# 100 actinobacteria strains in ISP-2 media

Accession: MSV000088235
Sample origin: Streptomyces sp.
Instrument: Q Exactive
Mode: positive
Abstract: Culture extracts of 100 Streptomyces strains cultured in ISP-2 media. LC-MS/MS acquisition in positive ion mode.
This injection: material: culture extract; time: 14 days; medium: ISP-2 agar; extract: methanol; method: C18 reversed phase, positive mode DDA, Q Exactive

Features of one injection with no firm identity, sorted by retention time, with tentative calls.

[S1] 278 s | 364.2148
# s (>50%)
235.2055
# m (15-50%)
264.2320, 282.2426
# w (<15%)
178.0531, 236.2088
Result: Formula candidates: C17H34NO5S+, score 0.46.

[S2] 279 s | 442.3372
# s (>50%)
117.0910 [C6H13O2+]
# m (15-50%)
115.0754 [C6H11O2+], 175.1328 [C9H19O3+]
# w (<15%)
101.0961 [C6H13O+], 116.0786, 118.0943, 176.1362, 233.1749 [C12H25O4+], 323.2191, 425.3107 [C21H45O8+ (NH3 lost)]
Result: Likely PPG (7), CC(O)COC(C)COC(C)COC(C)COC(C)COC(C)COC(C)CO (C21H44O8, [M+NH4]+). Likely class: Organooxygen compounds.
Structure candidates for C21H44O8 [M+NH4]+, most likely first: PPG (7), CC(O)COC(C)COC(C)COC(C)COC(C)COC(C)COC(C)CO 73%; CC(O)COCC(C)OCC(C)OCC(C)OCC(C)OCC(C)OCC(C)O 4%; other 23%

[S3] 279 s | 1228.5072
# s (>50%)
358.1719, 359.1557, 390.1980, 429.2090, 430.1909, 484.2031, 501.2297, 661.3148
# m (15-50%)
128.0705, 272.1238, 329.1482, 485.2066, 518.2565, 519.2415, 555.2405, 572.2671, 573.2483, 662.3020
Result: No annotation.

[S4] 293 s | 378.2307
# s (>50%)
296.2582 [C18H34NO2+ (H2O3S lost)]
# m (15-50%)
178.0531 [C6H12NO3S+], 249.2211 [C17H29O+ (CH7NO4S lost)], 378.2307 [precursor]
# w (<15%)
278.2477 [C18H32NO+ (H4O4S lost)], 297.2615, 360.2200 [C18H34NO4S+ (H2O lost)]
Result: Tentative composition C18H36NO5S+.

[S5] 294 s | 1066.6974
# s (>50%)
1023.6912 [C49H91N12O11+ (HNCO lost)]
# m (15-50%)
1005.6804 [C49H89N12O10+ (CH3NO2 lost)], 1024.6947, 1049.6722 [C50H89N12O12+ (NH3 lost)], 1066.6968 [precursor]
# w (<15%)
129.1021 [C6H13N2O+], 355.2338, 397.2819, 468.3179, 581.4018, 620.3754, 680.4719, 719.4449, 808.5660, 1006.6867, 1031.6586 [C50H87N12O11+ (H2O + NH3 lost)], 1048.6871 [C50H90N13O11+ (H2O lost)], 1050.6714 [C49H88N13O12+ (CH4 lost)]
Result: Ion C50H92N13O12+, likely [M+H]+ of C50H91N13O12; structure open.

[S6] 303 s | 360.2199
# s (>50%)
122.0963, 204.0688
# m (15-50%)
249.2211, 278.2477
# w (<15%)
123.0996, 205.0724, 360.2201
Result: Formula candidates: C18H34NO4S+, score 0.69. Top candidate: [M+H]+ of C18H33NO4S. Under C18H34NO4S+: main product ions: 278.2477 C18H32NO+, 249.2211 C17H29O+, 204.0688 C8H14NO3S+, 122.0963 C8H12N+.

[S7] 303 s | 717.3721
# s (>50%)
552.2926
# m (15-50%)
526.3132 [C27H40N7O4+ (C10H9NO3 lost)], 553.2957
# w (<15%)
237.1345, 271.1439 [C16H19N2O2+], 278.2477 [C18H32NO+], 282.1563, 335.1755 [C21H23N2O2+], 342.3001 [C20H40NO3+], 348.1663 [C16H22N5O4+], 360.2203, 508.3028, 534.2825, 535.2651, 717.3701 [precursor]
Result: Tentative composition C37H49N8O7+.

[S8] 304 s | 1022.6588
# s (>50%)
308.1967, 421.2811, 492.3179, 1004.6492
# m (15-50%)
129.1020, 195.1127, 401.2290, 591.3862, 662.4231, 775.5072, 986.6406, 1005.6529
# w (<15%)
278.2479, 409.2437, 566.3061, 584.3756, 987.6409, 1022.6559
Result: Mass differences fit H2O to 1004.6492, 2 H2O to 986.6406.

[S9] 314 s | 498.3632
# s (>50%)
115.0754 [C6H11O2+], 117.0910 [C6H13O2+]
# m (15-50%)
175.1329 [C9H19O3+]
# w (<15%)
173.1172 [C9H17O3+]
Result: Ion C24H52NO9+, likely [M+NH4]+ of C24H48O9; structure open.

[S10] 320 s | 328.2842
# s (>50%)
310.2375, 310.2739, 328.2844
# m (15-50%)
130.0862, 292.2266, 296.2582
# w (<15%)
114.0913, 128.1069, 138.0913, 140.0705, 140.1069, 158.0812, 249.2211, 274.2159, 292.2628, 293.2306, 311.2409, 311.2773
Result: Ion C19H38NO3+, likely [M+H]+ of C19H37NO3; structure open.

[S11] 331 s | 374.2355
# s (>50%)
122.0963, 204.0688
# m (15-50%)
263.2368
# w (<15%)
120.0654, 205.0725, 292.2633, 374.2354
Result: Formula candidates: C19H36NO4S+, score 0.88. Top candidate: [M+H]+ of C19H35NO4S. Under C19H36NO4S+: fragments: 292.2633 C19H34NO+, 263.2368 C18H31O+, 204.0688 C8H14NO3S+, 122.0963 C8H12N+, 120.0654 C4H10NO3+.

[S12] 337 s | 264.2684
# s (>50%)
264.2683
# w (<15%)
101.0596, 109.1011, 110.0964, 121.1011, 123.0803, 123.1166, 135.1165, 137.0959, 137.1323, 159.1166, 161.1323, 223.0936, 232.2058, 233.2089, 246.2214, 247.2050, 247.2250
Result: Tentative composition C18H34N+. Possibly formed in the source.

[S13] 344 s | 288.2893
# s (>50%)
288.2894 [precursor]
# w (<15%)
106.0862 [C4H12NO2+ (C13H26 lost)], 111.0803 [C7H11O+ (C10H27NO lost)], 113.0596, 120.0807, 123.0802, 145.1011, 159.0204, 174.1278, 215.0831, 219.1491, 232.2060, 247.1437, 248.2369, 270.2215
Result: Ion formula C17H38NO2+; adduct and structure open.
Structure candidates for C17H34O2 [M+NH4]+, most likely first: Methyl hexadecanoate, CCCCCCCCCCCCCCCC(=O)OC 30%; FA 17:0, CCCCCCCCCCCCCCCCC(=O)O 11%; other 59%

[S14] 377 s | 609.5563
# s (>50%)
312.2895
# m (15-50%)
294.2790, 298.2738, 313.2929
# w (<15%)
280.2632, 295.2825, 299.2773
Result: Formula candidates: C37H73N2O4+, score 0.88. Under C37H73N2O4+: assigned ions: 312.2895 C19H38NO2+, 298.2738 C18H36NO2+, 294.2790 C19H36NO+, 280.2632 C18H34NO+.

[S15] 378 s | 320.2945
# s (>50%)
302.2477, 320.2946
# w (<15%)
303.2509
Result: Tentative composition C21H38NO+. This ion alone may not settle the call.

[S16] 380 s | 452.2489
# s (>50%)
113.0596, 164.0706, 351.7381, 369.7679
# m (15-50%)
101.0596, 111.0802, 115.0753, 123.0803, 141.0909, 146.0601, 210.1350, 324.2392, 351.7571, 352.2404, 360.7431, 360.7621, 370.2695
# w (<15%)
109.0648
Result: No confident match or formula.

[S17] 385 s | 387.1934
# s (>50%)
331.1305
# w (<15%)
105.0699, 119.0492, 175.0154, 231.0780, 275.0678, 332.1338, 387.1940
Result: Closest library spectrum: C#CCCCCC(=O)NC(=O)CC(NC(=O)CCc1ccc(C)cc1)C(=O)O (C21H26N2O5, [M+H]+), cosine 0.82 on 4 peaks; too weak to name it. Formula candidates: C24H28NaO3+, score 0.19. Mass differences fit C4H8 to 331.1305. By mass alone: 105.0699 C8H9+.

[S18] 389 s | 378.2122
# s (>50%)
101.0597 [C5H9O2+], 113.0595 [C6H9O2+], 115.0753 [C6H11O2+], 123.0804 [C8H11O+], 141.0910 [C8H13O2+], 149.1074, 307.2267
# m (15-50%)
108.0806, 109.0648 [C7H9O+], 109.1011 [C8H13+], 111.0804 [C7H11O+], 125.0596 [C7H9O2+], 131.0701 [C6H11O3+], 139.0753 [C8H11O2+], 142.0988, 150.1106, 337.2343, 378.2125 [precursor]
Result: Tentative composition C17H32NO8+.

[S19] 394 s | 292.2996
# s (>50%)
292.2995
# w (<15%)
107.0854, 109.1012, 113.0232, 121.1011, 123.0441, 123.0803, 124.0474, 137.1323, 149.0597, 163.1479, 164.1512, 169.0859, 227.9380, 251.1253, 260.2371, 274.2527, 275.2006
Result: Ion formula C20H38N+; adduct and structure open. This ion alone may not settle the call.

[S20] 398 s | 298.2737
# s (>50%)
280.2633 [C18H34NO+ (H2O lost)], 298.2738 [precursor]
# w (<15%)
262.2527 [C18H32N+ (2 H2O lost)], 263.2367 [C18H31O+ (H2O + NH3 lost)], 281.2666
Result: Tentatively the lipid SPB 18:2;O2 (C18H35NO2, [M+H]+).

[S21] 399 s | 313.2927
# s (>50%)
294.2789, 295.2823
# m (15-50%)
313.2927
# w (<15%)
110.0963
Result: Ion C19H38NO2+, likely [M+H]+ of C19H37NO2; structure open. The selected precursor is its M+1 isotope peak.

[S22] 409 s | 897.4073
# s (>50%)
261.0368 [C6H14O9P+], 335.0734 [C9H20O11P+]
# m (15-50%)
173.0208 [C3H10O6P+]
# w (<15%)
109.0283 [C6H5O2+], 127.0388 [C6H7O3+], 163.0601 [C6H11O5+], 239.2367 [C16H31O+], 336.0768, 383.2788 [C22H39O5+]
Result: Tentative composition C37H70O22P+.
Structure candidates for C37H69O22P [M+H]+, most likely first: LPIM2(16:0/0:0), CCCCCCCCCCCCCCCC(=O)OCC(O)COP(=O)(O)OC1C(OC2OC(CO)C(O)C(O)C2O)C(O)C(O)C(O)C1OC1OC(CO)C(O)C(O)C1O 37%; other 63%

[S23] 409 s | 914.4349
# s (>50%)
335.0735 [C9H20O11P+]
# m (15-50%)
173.0209 [C3H10O6P+], 261.0368 [C6H14O9P+]
# w (<15%)
239.2368 [C16H31O+], 336.0770, 383.2789 [C22H39O5+]
Result: Tentative composition C37H73NO22P+.
Structure candidates for C37H69O22P [M+NH4]+, most likely first: LPIM2(16:0/0:0), CCCCCCCCCCCCCCCC(=O)OCC(O)COP(=O)(O)OC1C(OC2OC(CO)C(O)C(O)C2O)C(O)C(O)C(O)C1OC1OC(CO)C(O)C(O)C1O 19%; other 81%

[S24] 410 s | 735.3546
# s (>50%)
173.0209 [C3H10O6P+], 261.0368 [C6H14O9P+], 335.0734 [C9H20O11P+]
# w (<15%)
109.0283 [C6H5O2+], 127.0389 [C6H7O3+], 155.0104 [C3H8O5P+], 163.0600 [C6H11O5+], 239.2370 [C16H31O+], 336.0774, 383.2791 [C22H39O5+], 579.5339, 580.5364
Result: Tentatively LPIM1(16:0/0:0), CCCCCCCCCCCCCCCC(=O)OCC(O)COP(=O)(O)OC1C(O)C(O)C(O)C(O)C1OC1OC(CO)C(O)C(O)C1O or a related isomer (C31H59O17P, [M+H]+).
Structure candidates for C31H59O17P [M+H]+, most likely first: LPIM1(16:0/0:0), CCCCCCCCCCCCCCCC(=O)OCC(O)COP(=O)(O)OC1C(O)C(O)C(O)C(O)C1OC1OC(CO)C(O)C(O)C1O 52%; other 48%

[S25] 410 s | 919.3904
# s (>50%)
357.0555, 757.3373 [C31H59NaO17P+ (C6H10O5 lost)]
# m (15-50%)
603.3342
# w (<15%)
176.9922 [C3H7NaO5P+], 203.0523 [C6H12NaO6+], 265.0081 [C6H11NaO8P+], 519.1079 [C15H29NaO16P+], 758.3408
Result: Tentative composition C37H69NaO22P+. Likely class: Glycerophospholipids.
Structure candidates for C37H69O22P [M+Na]+, most likely first: LPIM2(16:0/0:0), CCCCCCCCCCCCCCCC(=O)OCC(O)COP(=O)(O)OC1C(OC2OC(CO)C(O)C(O)C2O)C(O)C(O)C(O)C1OC1OC(CO)C(O)C(O)C1O 25%; other 75%
